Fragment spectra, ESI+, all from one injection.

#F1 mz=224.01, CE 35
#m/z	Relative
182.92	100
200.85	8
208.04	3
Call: Reads as inorganic or metal-containing ion. tR 105.1 min.

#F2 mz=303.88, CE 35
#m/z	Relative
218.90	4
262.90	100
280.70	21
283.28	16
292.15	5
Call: Reads as inorganic or metal-containing ion. tR 105.2 min.

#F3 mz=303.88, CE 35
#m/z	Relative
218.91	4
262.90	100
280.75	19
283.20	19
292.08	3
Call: Reads as inorganic or metal-containing ion. tR 105.2 min.

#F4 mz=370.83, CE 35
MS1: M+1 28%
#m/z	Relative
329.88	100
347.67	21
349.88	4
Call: Reads as inorganic or metal-containing ion. tR 105.2 min.

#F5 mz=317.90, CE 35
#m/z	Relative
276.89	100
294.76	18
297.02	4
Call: Reads as inorganic or metal-containing ion. tR 105.2 min.

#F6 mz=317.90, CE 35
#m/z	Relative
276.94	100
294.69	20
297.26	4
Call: Reads as inorganic or metal-containing ion. tR 105.3 min.

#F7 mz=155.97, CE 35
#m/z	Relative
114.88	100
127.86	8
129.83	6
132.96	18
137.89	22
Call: Reads as inorganic or metal-containing ion. tR 105.4 min.

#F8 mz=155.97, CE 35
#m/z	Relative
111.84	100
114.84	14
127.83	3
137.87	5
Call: Reads as inorganic or metal-containing ion. The spectrum may be mixed. tR 105.4 min.

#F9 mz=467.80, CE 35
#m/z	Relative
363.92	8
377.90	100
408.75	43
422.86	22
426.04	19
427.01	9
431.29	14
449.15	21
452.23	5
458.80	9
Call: Reads as inorganic or metal-containing ion. tR 105.5 min.

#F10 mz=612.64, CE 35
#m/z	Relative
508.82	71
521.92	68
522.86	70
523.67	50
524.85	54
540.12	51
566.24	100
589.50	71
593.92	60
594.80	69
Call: Reads as inorganic or metal-containing ion. tR 105.5 min.

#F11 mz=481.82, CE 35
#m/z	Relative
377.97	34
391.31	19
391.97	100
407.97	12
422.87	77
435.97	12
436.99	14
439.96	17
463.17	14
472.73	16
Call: Reads as inorganic or metal-containing ion. The spectrum may be mixed. tR 105.5 min.

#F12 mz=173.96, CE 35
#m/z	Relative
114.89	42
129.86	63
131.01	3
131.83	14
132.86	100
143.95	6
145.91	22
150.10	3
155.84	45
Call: Reads as inorganic or metal-containing ion. The spectrum may be mixed. tR 105.5 min.

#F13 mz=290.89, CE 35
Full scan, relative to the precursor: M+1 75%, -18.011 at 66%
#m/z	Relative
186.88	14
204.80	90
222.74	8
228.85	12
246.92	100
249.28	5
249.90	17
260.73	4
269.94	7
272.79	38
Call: Reads as inorganic or metal-containing ion. tR 105.6 min.

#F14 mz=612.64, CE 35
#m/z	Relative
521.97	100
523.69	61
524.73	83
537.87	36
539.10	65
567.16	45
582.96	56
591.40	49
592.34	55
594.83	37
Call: Reads as inorganic or metal-containing ion. tR 105.6 min.

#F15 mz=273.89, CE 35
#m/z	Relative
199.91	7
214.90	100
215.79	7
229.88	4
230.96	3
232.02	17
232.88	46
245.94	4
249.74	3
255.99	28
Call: Reads as inorganic or metal-containing ion. tR 105.6 min.

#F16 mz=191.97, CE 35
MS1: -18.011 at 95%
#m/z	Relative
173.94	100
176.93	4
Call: Reads as inorganic or metal-containing ion. tR 105.6 min.

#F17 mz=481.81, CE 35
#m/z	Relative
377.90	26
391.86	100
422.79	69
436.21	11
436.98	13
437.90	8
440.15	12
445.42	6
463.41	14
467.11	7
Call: Reads as inorganic or metal-containing ion. The spectrum may be mixed. tR 105.6 min.

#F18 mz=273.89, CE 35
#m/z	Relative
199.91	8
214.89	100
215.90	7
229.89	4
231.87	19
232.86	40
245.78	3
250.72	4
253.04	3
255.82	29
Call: Reads as inorganic or metal-containing ion. tR 105.6 min.

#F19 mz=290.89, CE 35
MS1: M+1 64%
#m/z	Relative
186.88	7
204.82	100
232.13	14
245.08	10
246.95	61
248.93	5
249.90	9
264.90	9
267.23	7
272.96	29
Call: Reads as inorganic or metal-containing ion. tR 105.7 min.

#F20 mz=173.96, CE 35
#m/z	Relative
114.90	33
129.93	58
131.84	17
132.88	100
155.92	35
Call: Reads as inorganic or metal-containing ion. The spectrum may be mixed. tR 105.7 min.

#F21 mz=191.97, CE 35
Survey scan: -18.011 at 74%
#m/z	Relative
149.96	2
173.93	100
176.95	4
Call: Reads as inorganic or metal-containing ion. tR 105.7 min.

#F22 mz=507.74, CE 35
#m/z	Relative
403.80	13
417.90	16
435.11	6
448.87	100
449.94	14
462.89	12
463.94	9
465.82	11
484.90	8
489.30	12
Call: Reads as inorganic or metal-containing ion. tR 105.8 min.

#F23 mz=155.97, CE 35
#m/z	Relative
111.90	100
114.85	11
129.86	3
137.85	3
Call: Reads as inorganic or metal-containing ion. tR 105.8 min.

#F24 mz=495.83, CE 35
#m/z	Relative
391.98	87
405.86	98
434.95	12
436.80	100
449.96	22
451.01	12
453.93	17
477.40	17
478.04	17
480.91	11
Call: Reads as inorganic or metal-containing ion. tR 105.8 min.

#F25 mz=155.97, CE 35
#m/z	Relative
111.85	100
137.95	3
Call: Reads as inorganic or metal-containing ion. This scan alone may not settle the call. tR 105.9 min.

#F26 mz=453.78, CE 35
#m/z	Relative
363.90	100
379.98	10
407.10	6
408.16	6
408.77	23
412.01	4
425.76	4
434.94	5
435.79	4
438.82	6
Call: Reads as inorganic or metal-containing ion. tR 105.9 min.

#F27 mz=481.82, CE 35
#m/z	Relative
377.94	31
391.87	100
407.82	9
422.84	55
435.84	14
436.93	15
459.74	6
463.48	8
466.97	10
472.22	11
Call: Reads as inorganic or metal-containing ion. The spectrum may be mixed. tR 106.0 min.

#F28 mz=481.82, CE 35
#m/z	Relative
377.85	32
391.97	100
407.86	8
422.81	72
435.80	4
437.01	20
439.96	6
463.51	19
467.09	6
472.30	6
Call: Reads as inorganic or metal-containing ion. The spectrum may be mixed. tR 106.1 min.

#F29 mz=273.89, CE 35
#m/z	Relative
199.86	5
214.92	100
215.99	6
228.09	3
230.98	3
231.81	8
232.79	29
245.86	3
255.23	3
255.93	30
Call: Reads as inorganic or metal-containing ion. The spectrum may be mixed. tR 106.1 min.

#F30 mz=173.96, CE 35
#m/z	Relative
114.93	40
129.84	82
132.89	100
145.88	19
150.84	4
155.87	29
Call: Reads as inorganic or metal-containing ion. The spectrum may be mixed. tR 106.1 min.

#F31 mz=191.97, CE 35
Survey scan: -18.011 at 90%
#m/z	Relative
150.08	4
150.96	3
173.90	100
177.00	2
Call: Reads as inorganic or metal-containing ion. tR 106.2 min.

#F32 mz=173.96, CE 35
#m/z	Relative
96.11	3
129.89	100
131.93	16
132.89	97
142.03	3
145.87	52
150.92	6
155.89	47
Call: Reads as inorganic or metal-containing ion. tR 106.2 min.

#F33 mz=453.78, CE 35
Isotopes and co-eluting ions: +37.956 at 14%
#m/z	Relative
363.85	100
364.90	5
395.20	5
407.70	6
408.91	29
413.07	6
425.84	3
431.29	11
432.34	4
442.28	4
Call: Reads as inorganic or metal-containing ion. tR 106.2 min.

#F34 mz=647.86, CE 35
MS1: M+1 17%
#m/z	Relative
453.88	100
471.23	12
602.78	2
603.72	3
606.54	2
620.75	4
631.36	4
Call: Reads as inorganic or metal-containing ion. tR 106.2 min.

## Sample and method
Acquired on: LTQ-FT (Thermo Fisher Scientific)
This injection: a blank or control run
Project: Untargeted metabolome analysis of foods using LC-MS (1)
